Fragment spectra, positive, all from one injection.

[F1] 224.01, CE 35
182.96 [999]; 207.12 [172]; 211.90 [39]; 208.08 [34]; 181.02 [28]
Reads as inorganic or metal-containing ion. A better scan would help confirm this. RT 5.1 min.

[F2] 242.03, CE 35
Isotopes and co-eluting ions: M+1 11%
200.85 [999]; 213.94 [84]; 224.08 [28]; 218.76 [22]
Reads as inorganic or metal-containing ion. RT 5.1 min.

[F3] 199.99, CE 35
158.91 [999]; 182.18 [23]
Reads as inorganic or metal-containing ion. RT 5.1 min.

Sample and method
Listed for the study as a whole: food metagenome, blank sample
Acquired on: LTQ-FT (Thermo Fisher Scientific)
This injection: food: Yogurt; organism: food metagenome
Data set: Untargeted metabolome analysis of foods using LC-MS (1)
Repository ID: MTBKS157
